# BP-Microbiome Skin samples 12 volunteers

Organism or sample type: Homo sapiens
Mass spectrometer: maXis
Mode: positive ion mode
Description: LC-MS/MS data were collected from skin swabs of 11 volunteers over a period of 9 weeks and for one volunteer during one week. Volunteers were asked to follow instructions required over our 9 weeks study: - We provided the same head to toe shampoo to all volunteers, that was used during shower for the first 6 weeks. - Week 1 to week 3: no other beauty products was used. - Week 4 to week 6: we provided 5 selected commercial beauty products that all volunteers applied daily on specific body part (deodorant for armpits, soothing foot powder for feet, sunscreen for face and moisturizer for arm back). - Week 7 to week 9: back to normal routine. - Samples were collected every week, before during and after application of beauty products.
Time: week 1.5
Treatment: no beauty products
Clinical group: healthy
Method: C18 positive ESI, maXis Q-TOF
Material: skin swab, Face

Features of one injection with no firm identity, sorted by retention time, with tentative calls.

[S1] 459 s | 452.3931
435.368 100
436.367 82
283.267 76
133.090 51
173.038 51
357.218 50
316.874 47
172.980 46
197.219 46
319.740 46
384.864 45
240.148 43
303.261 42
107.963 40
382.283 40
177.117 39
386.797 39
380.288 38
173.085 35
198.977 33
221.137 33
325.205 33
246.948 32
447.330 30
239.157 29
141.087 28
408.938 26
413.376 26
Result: Ion formula probably C24H54NO6+. A better scan would help confirm this. Some main peaks are unassigned, so the spectrum may be mixed.

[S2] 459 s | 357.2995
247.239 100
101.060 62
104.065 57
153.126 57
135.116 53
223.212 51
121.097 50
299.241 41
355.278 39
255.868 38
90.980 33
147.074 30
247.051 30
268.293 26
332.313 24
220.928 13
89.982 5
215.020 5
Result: Composition C21H41O4+; not identified further. A better scan would help confirm this. Some main peaks are unassigned, so the spectrum may be mixed.

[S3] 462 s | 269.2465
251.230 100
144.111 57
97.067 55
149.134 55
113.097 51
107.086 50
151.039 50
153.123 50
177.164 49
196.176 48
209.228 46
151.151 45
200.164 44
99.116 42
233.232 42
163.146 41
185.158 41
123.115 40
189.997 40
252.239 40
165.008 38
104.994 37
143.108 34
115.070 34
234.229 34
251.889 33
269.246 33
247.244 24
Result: Ion formula probably C17H33O2+. Some main peaks are unassigned, so the spectrum may be mixed.

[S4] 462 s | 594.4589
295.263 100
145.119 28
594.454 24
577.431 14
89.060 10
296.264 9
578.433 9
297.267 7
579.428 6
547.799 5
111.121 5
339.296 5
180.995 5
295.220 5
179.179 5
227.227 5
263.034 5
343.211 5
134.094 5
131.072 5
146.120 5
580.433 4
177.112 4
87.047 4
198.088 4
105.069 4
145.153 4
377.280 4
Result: Precursor loses NH3 to 577.431. By mass alone: 89.060 C4H9O2+.

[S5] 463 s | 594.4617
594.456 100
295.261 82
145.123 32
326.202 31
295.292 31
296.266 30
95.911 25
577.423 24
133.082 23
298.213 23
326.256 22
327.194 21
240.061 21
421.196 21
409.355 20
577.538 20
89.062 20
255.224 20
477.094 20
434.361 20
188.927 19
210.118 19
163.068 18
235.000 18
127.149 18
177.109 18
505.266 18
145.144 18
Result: By mass alone: 145.144 C6H17N4+, 145.123 C8H17O2+, 127.149 C9H19+.

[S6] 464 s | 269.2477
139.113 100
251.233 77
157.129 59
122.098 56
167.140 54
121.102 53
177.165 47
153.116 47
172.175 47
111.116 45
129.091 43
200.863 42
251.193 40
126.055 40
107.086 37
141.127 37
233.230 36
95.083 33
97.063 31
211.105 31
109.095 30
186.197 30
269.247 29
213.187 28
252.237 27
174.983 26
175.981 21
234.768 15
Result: Ion formula probably C17H33O2+. Some main peaks are unassigned, so the spectrum may be mixed.

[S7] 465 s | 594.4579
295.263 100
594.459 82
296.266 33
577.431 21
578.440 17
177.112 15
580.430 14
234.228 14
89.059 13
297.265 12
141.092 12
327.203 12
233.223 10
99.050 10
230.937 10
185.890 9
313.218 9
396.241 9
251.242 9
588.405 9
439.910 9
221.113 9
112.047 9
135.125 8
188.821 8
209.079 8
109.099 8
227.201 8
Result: Precursor loses NH3 to 577.431. By mass alone: 141.092 C8H13O2+, 89.059 C4H9O2+.

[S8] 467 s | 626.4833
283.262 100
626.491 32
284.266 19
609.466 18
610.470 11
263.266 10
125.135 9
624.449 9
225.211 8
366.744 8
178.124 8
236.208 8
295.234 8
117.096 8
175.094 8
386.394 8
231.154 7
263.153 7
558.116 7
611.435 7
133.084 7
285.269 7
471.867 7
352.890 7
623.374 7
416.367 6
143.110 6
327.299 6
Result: [M+NH4]+ of C32H64O10; a weak lead is CCCCCCCCCCCCCCCC(=O)OCCOCCOCCOCCOCCOCCOCCOCCO or something close to it. A better scan would help confirm this.
Peak formulas, by exact mass: 178.124 C11H16NO+ | 283.262 C18H35O2+
Structure candidates for C32H64O10 [M+NH4]+, most likely first: CCCCCCCCCCCCCCCC(=O)OCCOCCOCCOCCOCCOCCOCCOCCO, p=0.69 | none of these, p=0.31

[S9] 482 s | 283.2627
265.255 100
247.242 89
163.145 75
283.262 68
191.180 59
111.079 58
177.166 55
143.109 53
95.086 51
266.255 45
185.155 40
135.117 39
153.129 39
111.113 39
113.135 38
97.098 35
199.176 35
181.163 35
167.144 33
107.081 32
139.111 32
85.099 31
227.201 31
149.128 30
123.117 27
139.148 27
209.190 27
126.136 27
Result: Composition C18H35O2+; not identified further. Some main peaks are unassigned, so the spectrum may be mixed.

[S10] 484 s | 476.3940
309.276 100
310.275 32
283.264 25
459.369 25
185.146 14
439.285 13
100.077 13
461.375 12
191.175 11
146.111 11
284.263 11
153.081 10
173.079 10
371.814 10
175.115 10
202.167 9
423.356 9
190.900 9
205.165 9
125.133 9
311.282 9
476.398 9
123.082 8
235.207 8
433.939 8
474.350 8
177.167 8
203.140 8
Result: Likely formula C26H50O6 ([M+NH4]+, ion C26H54NO6+). Some main peaks are unassigned, so the spectrum may be mixed.

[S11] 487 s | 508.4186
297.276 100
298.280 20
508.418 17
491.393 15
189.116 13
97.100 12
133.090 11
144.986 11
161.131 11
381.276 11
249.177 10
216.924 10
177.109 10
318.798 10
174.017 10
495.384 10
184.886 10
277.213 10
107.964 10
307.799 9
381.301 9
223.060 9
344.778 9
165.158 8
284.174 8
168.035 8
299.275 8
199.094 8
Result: Precursor loses NH3 to 491.393. By mass alone: 97.100 C7H13+.

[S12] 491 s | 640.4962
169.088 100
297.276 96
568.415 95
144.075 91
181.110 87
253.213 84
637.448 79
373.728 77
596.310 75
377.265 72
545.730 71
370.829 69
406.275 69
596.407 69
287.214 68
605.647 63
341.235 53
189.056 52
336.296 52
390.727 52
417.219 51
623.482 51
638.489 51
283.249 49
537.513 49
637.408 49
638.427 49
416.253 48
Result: Ion formula probably C33H70NO10+. A better scan would help confirm this.

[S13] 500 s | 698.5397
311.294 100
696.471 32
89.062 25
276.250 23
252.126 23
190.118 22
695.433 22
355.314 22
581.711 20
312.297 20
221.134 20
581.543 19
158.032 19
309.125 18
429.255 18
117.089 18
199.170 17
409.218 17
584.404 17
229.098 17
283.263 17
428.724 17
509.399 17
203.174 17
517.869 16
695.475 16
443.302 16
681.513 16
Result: Ion formula probably C36H76NO11+. Some main peaks are unassigned, so the spectrum may be mixed.

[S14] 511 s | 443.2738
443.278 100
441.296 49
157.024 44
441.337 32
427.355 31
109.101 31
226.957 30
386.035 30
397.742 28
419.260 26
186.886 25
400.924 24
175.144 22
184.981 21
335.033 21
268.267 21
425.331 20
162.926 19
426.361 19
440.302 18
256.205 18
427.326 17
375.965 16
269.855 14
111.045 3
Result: Ion formula probably C25H40NaO5+. Another ion of the same compound would help confirm this. Some main peaks are unassigned, so the spectrum may be mixed.

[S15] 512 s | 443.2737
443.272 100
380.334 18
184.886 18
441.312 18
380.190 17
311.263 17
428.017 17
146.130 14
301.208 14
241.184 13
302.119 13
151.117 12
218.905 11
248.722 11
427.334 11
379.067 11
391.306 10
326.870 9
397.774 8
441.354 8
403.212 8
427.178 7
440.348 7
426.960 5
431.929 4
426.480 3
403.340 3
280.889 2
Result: Composition C25H40NaO5+; not identified further. Another ion of the same compound would help confirm this. Some main peaks are unassigned, so the spectrum may be mixed.

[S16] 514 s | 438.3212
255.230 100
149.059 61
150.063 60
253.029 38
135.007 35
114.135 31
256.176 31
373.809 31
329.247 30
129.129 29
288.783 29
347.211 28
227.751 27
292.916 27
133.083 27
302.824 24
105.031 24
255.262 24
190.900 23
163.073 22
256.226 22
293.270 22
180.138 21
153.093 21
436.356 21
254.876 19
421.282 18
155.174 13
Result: Ion formula probably C25H44NO5+. Some main peaks are unassigned, so the spectrum may be mixed.

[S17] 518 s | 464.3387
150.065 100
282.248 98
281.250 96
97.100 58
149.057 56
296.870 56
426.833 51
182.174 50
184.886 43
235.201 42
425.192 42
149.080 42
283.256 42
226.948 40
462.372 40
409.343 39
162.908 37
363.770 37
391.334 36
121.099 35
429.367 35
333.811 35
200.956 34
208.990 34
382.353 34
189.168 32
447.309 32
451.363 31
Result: Ion formula probably C27H46NO5+. A better scan would help confirm this. Some main peaks are unassigned, so the spectrum may be mixed.

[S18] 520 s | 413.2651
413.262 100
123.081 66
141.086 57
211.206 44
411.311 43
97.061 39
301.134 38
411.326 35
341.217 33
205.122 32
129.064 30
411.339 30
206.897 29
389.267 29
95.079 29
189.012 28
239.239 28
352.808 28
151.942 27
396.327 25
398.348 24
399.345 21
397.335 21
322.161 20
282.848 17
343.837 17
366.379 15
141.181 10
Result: Composition C24H38NaO4+; not identified further. A better scan would help confirm this. Some main peaks are unassigned, so the spectrum may be mixed.

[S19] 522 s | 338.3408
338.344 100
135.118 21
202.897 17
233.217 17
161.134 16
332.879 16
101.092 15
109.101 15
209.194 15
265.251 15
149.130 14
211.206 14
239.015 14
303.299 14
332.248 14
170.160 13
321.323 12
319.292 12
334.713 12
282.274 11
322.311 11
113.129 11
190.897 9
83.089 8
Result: Ion formula probably C22H44NO+. A better scan would help confirm this.
